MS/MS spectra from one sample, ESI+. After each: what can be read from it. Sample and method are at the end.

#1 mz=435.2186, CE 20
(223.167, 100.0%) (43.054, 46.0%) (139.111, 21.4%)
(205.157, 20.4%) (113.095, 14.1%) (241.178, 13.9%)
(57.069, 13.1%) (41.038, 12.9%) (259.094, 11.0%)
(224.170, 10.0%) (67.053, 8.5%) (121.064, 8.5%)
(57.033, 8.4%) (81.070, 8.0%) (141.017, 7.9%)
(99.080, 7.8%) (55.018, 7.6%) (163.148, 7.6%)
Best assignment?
Best ion formula, uncertain: C20H35O10+. RT 544 s.
Assigned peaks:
41.038 C3H5+
43.054 C3H7+
55.018 C3H3O+
57.033 C3H5O+
57.069 C4H9+
67.053 C5H7+
81.070 C6H9+
99.080 C6H11O+
113.095 C7H13O+
121.064 C8H9O+
139.111 C9H15O+
141.017 C6H5O4+
163.148 C12H19+
205.157 C14H21O+
223.167 C14H23O2+
241.178 C14H25O3+

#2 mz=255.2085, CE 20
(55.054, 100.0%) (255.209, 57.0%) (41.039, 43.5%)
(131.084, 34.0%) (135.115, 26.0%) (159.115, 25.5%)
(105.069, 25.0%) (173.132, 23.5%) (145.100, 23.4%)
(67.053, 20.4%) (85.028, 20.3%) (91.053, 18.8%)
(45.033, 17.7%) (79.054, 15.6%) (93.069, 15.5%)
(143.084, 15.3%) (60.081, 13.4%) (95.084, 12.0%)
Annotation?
Best ion formula, uncertain: C19H27+. RT 545 s.
Assigned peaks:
41.039 C3H5+
55.054 C4H7+
67.053 C5H7+
79.054 C6H7+
91.053 C7H7+
93.069 C7H9+
95.084 C7H11+
105.069 C8H9+
131.084 C10H11+
135.115 C10H15+
143.084 C11H11+
145.100 C11H13+
159.115 C12H15+ (loss of C7H12)
173.132 C13H17+ (loss of C6H10)
255.209 precursor

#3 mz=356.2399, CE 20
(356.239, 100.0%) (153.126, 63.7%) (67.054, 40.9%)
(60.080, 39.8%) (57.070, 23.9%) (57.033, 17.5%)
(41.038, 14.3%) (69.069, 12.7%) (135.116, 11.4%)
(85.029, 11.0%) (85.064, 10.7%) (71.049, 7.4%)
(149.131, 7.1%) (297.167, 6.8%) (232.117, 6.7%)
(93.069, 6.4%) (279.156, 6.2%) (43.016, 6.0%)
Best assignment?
C19H34NO5+; most likely C19H33NO5 as [M+H]+. No structure assigned. RT 547 s.
Assigned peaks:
41.038 C3H5+
57.033 C3H5O+
57.070 C4H9+
60.080 C3H10N+
67.054 C5H7+
69.069 C5H9+
71.049 C4H7O+
85.064 C5H9O+
93.069 C7H9+
135.116 C10H15+
149.131 C11H17+
153.126 C10H17O+
279.156 C16H23O4+ (loss of C3H11NO)
297.167 C16H25O5+ (loss of C3H9N)
356.239 precursor

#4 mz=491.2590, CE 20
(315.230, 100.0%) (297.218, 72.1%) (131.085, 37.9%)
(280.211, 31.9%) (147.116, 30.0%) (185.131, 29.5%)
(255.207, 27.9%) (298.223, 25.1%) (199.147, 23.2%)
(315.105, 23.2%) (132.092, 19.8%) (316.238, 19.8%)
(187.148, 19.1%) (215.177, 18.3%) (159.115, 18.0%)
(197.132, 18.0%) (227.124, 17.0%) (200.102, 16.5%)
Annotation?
Best ion formula, uncertain: C27H39O8+. RT 547 s.
Assigned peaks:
131.085 C10H11+
132.092 C10H12+•
147.116 C11H15+
159.115 C12H15+
185.131 C14H17+
187.148 C14H19+
197.132 C15H17+
199.147 C15H19+
215.177 C16H23+
297.218 C21H29O+
315.105 C14H19O8+
315.230 C21H31O2+
316.238 C21H32O2+•

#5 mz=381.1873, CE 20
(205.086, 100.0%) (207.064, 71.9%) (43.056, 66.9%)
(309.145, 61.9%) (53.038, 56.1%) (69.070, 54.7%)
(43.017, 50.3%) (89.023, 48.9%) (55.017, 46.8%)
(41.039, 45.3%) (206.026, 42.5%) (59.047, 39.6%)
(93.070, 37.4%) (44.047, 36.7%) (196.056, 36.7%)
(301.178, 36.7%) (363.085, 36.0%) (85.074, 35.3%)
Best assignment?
By mass alone: 89.023 C3H5O3+, 69.070 C5H9+, 55.017 C3H3O+, 41.039 C3H5+. RT 545 s.

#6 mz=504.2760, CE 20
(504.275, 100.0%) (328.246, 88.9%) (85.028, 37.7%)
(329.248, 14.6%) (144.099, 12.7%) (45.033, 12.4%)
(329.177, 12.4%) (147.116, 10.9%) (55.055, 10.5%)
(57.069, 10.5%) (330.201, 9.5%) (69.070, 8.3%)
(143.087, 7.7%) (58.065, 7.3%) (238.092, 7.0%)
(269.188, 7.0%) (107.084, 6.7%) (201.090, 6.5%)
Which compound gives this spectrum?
Mass differences fit C6H8O6 to 328.246. By mass alone: 147.116 C11H15+, 85.028 C4H5O2+, 58.065 C3H8N+, 45.033 C2H5O+. RT 545 s.

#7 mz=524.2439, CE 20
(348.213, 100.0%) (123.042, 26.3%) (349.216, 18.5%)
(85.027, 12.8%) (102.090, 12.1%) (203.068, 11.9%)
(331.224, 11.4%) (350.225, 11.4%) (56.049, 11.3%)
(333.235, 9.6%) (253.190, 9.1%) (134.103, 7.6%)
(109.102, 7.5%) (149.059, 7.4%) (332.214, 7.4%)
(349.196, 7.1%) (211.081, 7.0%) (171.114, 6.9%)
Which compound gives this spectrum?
Best ion formula, uncertain: C26H38NO10+. This scan alone may not settle the call. RT 547 s.
Assigned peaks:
56.049 C3H6N+
85.027 C4H5O2+
102.090 C5H12NO+
123.042 C7H7O2+
149.059 C9H9O2+
331.224 C21H31O3+
348.213 C20H30NO4+

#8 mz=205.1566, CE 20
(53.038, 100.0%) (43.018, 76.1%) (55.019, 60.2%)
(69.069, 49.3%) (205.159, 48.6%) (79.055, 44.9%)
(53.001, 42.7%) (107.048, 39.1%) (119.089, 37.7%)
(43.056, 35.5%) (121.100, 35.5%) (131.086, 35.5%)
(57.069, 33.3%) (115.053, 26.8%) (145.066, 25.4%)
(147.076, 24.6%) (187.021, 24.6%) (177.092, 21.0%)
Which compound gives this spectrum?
Best ion formula, uncertain: C14H21O+. RT 544 s.
Assigned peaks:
43.018 C2H3O+
53.001 C3HO+
53.038 C4H5+
57.069 C4H9+
69.069 C5H9+
107.048 C7H7O+ (loss of C7H14)
121.100 C9H13+ (loss of C5H8O)
205.159 precursor
Candidates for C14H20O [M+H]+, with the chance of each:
0.17 2,6,10-trimethylundeca-2,4,7,9-tetraenal, CC(C)=CC=CC(C)C=CC=C(C)C=O
0.12 tetradeca-9,13-dien-11-ynal, C=CC#CC=CCCCCCCCC=O
0.05 2,6,10-trimethylundeca-3,5,7,9-tetraenal, CC(C)=CC=CC(C)=CC=CC(C)C=O
0.04 2-(2-bicyclo[2.2.1]hepta-2,5-dienyl)-4,6-dimethyloxane, CC1CC(C)OC(C2=CC3C=CC2C3)C1
0.62 none of these

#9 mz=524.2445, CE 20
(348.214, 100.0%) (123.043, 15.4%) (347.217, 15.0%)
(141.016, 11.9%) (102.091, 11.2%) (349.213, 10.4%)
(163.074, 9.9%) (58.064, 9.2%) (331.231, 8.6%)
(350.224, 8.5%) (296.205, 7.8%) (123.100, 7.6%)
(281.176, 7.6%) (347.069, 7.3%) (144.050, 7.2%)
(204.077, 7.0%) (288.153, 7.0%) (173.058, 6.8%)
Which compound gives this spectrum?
Best ion formula, uncertain: C26H38NO10+. RT 545 s.
Assigned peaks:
102.091 C5H12NO+
123.043 C7H7O2+
141.016 C6H5O4+
163.074 C10H11O2+
173.058 C11H9O2+
296.205 C13H30NO6+
348.214 C20H30NO4+
349.213 C24H29O2+

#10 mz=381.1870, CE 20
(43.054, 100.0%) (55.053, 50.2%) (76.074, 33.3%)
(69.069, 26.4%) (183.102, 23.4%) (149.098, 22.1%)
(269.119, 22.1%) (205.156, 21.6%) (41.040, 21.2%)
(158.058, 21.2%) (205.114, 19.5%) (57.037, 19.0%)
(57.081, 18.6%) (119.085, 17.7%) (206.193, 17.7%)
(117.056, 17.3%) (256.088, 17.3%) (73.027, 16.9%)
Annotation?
Best ion formula, uncertain: C20H29O7+. Some main peaks are unassigned, so the spectrum may be mixed. RT 547 s.

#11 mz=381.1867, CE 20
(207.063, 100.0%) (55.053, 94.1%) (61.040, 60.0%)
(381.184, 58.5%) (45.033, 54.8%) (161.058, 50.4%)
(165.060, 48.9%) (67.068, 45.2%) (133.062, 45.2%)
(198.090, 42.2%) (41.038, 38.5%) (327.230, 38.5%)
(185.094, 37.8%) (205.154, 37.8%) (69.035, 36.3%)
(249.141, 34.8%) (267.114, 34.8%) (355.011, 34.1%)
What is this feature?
By mass alone: 45.033 C2H5O+, 41.038 C3H5+. RT 544 s.

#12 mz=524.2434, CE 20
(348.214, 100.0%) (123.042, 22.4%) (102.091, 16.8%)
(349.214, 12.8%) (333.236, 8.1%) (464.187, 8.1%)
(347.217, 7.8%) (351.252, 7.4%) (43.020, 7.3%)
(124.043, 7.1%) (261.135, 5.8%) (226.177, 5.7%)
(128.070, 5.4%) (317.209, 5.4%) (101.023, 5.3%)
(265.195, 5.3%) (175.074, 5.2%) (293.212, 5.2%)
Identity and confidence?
Best ion formula, uncertain: C26H38NO10+. This scan alone may not settle the call. RT 545 s.
Assigned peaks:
101.023 C4H5O3+
102.091 C5H12NO+
128.070 C6H10NO2+
175.074 C11H11O2+
317.209 C20H29O3+
348.214 C20H30NO4+
349.214 C24H29O2+
464.187 C23H30NO9+ (loss of C3H8O)

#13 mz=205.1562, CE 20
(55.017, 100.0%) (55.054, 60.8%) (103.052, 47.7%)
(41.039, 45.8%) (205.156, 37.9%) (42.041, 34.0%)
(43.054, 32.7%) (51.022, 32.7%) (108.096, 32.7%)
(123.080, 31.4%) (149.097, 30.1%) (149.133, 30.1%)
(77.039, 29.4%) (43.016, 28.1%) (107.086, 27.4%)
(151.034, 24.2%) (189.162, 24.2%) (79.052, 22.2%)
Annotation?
The ion is C14H21O+. This scan alone may not settle the call. RT 548 s.
Assigned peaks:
41.039 C3H5+
43.054 C3H7+
51.022 C4H3+
55.017 C3H3O+
55.054 C4H7+
107.086 C8H11+ (loss of C6H10O)
123.080 C8H11O+ (loss of C6H10)
205.156 precursor

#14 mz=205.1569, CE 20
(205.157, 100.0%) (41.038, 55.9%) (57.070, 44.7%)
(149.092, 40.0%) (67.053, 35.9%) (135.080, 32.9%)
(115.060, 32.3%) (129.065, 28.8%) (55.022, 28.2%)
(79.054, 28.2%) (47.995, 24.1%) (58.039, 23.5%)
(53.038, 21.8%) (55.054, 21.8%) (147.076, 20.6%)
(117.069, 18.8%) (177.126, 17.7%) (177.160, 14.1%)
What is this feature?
Best ion formula, uncertain: C14H21O+. RT 547 s.
Assigned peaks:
41.038 C3H5+
53.038 C4H5+
55.054 C4H7+
57.070 C4H9+
67.053 C5H7+
79.054 C6H7+
117.069 C9H9+ (loss of C5H12O)
135.080 C9H11O+ (loss of C5H10)
177.126 C12H17O+ (loss of C2H4)
205.157 precursor

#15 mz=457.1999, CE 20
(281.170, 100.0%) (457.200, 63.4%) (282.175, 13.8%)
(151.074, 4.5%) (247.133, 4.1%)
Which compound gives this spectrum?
Reads as metal adduct ion. RT 545 s.

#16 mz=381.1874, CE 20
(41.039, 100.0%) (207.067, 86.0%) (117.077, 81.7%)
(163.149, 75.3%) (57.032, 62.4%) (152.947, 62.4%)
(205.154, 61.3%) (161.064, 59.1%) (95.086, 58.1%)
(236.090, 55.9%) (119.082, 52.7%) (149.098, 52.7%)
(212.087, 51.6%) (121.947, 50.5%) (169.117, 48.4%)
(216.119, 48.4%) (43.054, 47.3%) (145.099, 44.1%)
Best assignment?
Best ion formula, uncertain: C20H29O7+. RT 546 s.

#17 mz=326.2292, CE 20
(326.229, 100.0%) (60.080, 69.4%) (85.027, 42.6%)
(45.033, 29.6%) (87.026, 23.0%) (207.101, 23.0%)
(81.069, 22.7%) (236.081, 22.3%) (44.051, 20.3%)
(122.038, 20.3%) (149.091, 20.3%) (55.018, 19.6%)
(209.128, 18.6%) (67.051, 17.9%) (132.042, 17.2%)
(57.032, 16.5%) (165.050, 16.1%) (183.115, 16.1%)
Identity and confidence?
Best ion formula, uncertain: C18H32NO4+. RT 548 s.

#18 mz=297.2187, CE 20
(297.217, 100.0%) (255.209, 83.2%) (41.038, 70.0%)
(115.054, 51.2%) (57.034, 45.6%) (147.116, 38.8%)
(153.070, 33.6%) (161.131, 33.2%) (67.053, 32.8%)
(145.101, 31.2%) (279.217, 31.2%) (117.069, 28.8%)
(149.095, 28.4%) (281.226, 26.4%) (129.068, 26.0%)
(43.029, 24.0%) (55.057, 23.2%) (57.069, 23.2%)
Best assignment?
Candidate ion formulas, none certain: C21H29O+ (score 0.80, explains 56%). Under C21H29O+: main product ions: 255.209 C19H27+, 161.131 C12H17+, 149.095 C10H13O+, 147.116 C11H15+, 145.101 C11H13+, 129.068 C10H9+, 117.069 C9H9+, 115.054 C9H7+, 67.053 C5H7+, 57.069 C4H9+, 57.034 C3H5O+, 41.038 C3H5+. Mass differences fit C2H2O to 255.209. RT 547 s.

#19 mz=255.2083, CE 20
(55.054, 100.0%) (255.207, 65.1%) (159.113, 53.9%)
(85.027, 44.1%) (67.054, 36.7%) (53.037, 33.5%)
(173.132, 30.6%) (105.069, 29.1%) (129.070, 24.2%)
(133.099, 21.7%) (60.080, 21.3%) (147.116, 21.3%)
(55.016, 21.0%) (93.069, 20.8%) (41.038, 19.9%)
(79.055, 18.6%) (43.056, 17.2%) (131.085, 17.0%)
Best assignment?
By mass alone: 173.132 C13H17+, 147.116 C11H15+, 131.085 C10H11+, 105.069 C8H9+, 93.069 C7H9+, 67.054 C5H7+, 55.054 C4H7+. RT 544 s.

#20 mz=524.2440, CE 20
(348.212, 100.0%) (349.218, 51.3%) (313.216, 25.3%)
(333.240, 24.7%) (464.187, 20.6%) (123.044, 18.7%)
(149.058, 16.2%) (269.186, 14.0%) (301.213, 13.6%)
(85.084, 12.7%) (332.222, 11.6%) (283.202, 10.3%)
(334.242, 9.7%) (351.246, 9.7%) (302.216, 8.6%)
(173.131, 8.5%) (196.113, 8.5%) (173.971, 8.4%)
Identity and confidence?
Best ion formula, uncertain: C26H38NO10+. RT 548 s.
Assigned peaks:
123.044 C7H7O2+
149.058 C9H9O2+
173.131 C13H17+
333.240 C21H33O3+
464.187 C23H30NO9+ (loss of C3H8O)

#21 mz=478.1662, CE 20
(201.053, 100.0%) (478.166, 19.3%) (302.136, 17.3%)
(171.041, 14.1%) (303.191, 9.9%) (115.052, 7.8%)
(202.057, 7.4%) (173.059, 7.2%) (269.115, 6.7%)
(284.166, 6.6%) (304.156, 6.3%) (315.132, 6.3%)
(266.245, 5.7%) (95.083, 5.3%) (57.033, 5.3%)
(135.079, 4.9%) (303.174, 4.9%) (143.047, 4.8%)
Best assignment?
Mass differences fit C6H8O6 to 302.136. By mass alone: 57.033 C3H5O+. RT 545 s.

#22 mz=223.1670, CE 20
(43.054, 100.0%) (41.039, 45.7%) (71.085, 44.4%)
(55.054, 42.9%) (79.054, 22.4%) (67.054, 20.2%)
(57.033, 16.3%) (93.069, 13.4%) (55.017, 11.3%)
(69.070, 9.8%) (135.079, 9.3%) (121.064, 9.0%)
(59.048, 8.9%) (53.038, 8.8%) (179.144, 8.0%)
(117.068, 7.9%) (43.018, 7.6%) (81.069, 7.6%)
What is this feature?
C14H23O2+; most likely C14H22O2 as [M+H]+. No structure assigned. RT 548 s.
Assigned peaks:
41.039 C3H5+
43.018 C2H3O+
43.054 C3H7+
53.038 C4H5+
55.017 C3H3O+
55.054 C4H7+
57.033 C3H5O+
59.048 C3H7O+
67.054 C5H7+
69.070 C5H9+
71.085 C5H11+
79.054 C6H7+
81.069 C6H9+
93.069 C7H9+
117.068 C9H9+
121.064 C8H9O+
135.079 C9H11O+ (loss of C5H12O)

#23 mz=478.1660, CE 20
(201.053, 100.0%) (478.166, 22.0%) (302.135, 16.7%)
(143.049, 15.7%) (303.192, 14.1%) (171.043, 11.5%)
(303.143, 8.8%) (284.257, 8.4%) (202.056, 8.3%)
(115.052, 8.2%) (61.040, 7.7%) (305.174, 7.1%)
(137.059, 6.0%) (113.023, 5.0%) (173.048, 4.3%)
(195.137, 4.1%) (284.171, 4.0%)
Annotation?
Best ion formula, uncertain: C23H28NO10+. RT 545 s.
Assigned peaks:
113.023 C5H5O3+
115.052 C9H7+
137.059 C8H9O2+
143.049 C10H7O+
171.043 C11H7O2+
195.137 C12H19O2+
201.053 C12H9O3+
478.166 precursor

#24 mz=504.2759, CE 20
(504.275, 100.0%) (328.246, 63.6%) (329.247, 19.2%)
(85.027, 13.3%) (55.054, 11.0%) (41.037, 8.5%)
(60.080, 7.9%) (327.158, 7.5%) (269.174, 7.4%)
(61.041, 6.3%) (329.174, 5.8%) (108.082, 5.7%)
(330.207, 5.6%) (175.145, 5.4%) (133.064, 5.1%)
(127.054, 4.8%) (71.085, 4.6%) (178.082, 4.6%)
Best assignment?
Mass differences fit C6H8O6 to 328.246. By mass alone: 71.085 C5H11+, 60.080 C3H10N+, 55.054 C4H7+. RT 546 s.

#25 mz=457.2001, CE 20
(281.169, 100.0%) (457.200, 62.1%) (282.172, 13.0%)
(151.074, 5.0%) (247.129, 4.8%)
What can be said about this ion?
Reads as metal adduct ion. RT 546 s.

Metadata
Source: Homo sapiens
MS platform: Bruker TIMS tof MS
Study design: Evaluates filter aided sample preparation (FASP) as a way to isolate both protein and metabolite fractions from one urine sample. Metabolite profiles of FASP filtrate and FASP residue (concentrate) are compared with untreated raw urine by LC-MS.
Run details: extract: FASP residue (concentrate); material: urine; chromatography: Reversed phase; Bruker Intensity Solo 1.8 C18-2 (2.1 × 100 mm 1.8 μm 90 Å)
Data set: Evaluation of FASP protocol for a mass spectrometry based multiomics analysis of urine sample
